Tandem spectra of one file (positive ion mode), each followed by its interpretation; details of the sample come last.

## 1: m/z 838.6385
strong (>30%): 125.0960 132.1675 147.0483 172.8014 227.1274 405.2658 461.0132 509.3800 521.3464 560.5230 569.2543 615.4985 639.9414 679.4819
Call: Fragments with one fitting formula: 125.0960 C8H13O+. Retention time: 4.2 min. Collision energy 35.

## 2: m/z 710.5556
strong (>30%): 87.0445 [C4H7O2+] 89.0601 119.8932 133.0863 315.2944 349.0973 357.2682 415.3399 [C24H47O5+] 481.4755 [C35H61+] 608.5493
Call: Ion formula probably C41H76NO8+. Confidence 0.74. Retention time: 4.2 min. Collision energy 35.

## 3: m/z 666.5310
strong (>30%): 87.0439 [C4H7O2+] 89.0595 133.0859
medium (5-30%): 88.9133 95.0850 [C7H11+] 177.1124 307.0925 434.1579 540.6434 546.0460
Call: Ion formula probably C39H72NO7+. This scan alone may not settle the call. Confidence 0.68. The spectrum may be mixed. Retention time: 4.2 min. Collision energy 35.

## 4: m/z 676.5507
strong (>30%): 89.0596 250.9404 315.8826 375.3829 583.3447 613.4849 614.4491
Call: Ion formula probably C41H74NO6+. This scan alone may not settle the call. Some main peaks are unassigned, so the spectrum may be mixed. Retention time: 4.2 min. Collision energy 35.

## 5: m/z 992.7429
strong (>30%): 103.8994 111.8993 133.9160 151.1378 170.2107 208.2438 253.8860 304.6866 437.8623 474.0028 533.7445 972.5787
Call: Ion formula probably C57H102NO12+. This scan alone may not settle the call. Some main peaks are unassigned, so the spectrum may be mixed. Retention time: 4.2 min. Collision energy 35.

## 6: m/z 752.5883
strong (>30%): 227.2003 [C14H27O2+]
medium (5-30%): 752.5897 [C40H82NO11+ (precursor)]
weak (<5%): 89.0594 133.0858 139.0255 164.8543 209.2635 264.2841 277.2164 280.2701 510.4409 640.3856 657.9902 701.2595
Call: Likely CCCCCCCCCCCC(=O)OCCOCCOCCOCCOCCOCCOCCOCCOC(=O)CCCCCCCCCCC or a close isomer (C40H78O11, [M+NH4]+). Class: Glycerolipids. This scan alone may not settle the call. Confidence 0.74. Retention time: 4.2 min. Collision energy 35.
Possible structures for C40H78O11 [M+NH4]+ (probability): CCCCCCCCCCCC(=O)OCCOCCOCCOCCOCCOCCOCCOCCOC(=O)CCCCCCCCCCC 74%; other 26%

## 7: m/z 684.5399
strong (>30%): 89.0595 133.0858 495.3975 568.5465 664.7283 667.5367 [C39H73NO7+•]
medium (5-30%): 87.0437 [C4H7O2+] 109.1010 [C8H13+] 396.3683 513.3256 514.0582 516.7206 586.1254
Call: Ion formula probably C39H74NO8+. This scan alone may not settle the call. Confidence 0.72. Retention time: 4.2 min. Collision energy 35.

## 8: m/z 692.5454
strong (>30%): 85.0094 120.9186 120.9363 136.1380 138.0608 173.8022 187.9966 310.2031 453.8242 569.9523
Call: Ion formula probably C41H74NO7+. Another ion of the same compound would help confirm this. Some main peaks are unassigned, so the spectrum may be mixed. Retention time: 4.1 min. Collision energy 35.

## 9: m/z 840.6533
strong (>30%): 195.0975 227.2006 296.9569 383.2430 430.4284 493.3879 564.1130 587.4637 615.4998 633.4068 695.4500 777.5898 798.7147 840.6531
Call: Unassigned. Retention time: 4.1 min. Collision energy 35.

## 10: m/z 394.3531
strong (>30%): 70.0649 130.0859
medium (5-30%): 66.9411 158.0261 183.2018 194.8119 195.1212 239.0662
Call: Fragments with one fitting formula: 130.0859 C6H12NO2+, 70.0649 C4H8N+. Retention time: 4.1 min. Collision energy 35.

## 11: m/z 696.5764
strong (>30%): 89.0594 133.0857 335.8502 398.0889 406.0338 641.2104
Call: Ion formula probably C41H78NO7+. Some main peaks are unassigned, so the spectrum may be mixed. Retention time: 4.2 min. Collision energy 35.

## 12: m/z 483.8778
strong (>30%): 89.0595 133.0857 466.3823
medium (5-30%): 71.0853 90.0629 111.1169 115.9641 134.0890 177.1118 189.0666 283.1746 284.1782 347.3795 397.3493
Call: Fragments with one fitting formula: 133.0857 C6H13O3+, 111.1169 C8H15+, 89.0595 C4H9O2+, 71.0853 C5H11+. The spectrum may be mixed. Retention time: 4.2 min. Collision energy 35.

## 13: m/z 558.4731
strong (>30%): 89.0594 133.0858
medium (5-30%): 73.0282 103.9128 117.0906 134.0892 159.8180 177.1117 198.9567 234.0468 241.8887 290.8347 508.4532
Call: Fragments with one fitting formula: 133.0858 C6H13O3+, 117.0906 C6H13O2+, 89.0594 C4H9O2+, 73.0282 C3H5O2+. The spectrum may be mixed. Retention time: 4.2 min. Collision energy 35.

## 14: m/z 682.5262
strong (>30%): 87.0438 [C4H7O2+] 89.0595 109.1010 [C8H13+] 133.0857 177.1120 383.2431 [C21H35O6+] 493.3886 [C30H53O5+]
medium (5-30%): 85.1010 [C6H13+] 95.0854 [C7H11+] 117.0907 [C6H13O2+] 134.0891 221.1380 339.2895 [C21H39O3+] 409.2584 [C23H37O6+]
Call: Ion formula probably C39H72NO8+. This scan alone may not settle the call. Confidence 0.74. The spectrum may be mixed. Retention time: 4.2 min. Collision energy 35.

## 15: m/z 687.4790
strong (>30%): 687.4793 [C39H68NaO8+ (precursor)]
medium (5-30%): 89.0595 133.0857 405.2261 [C23H33O6+] 515.3714 [C32H51O5+]
weak (<5%): 122.9586 157.0094 [C4H6NaO5+] 314.9665 670.0044
Call: Ion formula probably C39H68NaO8+. Another ion of the same compound would help confirm this. Confidence 0.62. Retention time: 4.2 min. Collision energy 35.

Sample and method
Organism or sample type: Homo sapiens
Instrument: Obitrap ID-X Tribrid
Study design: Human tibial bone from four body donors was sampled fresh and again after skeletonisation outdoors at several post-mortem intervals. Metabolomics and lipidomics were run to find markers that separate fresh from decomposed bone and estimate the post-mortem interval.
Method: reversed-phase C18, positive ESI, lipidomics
Time: 2-10 days (fresh, pre-placement)
Clinical group: deceased body donor
Decomposition stage: Fresh
Material: tibial bone
Title: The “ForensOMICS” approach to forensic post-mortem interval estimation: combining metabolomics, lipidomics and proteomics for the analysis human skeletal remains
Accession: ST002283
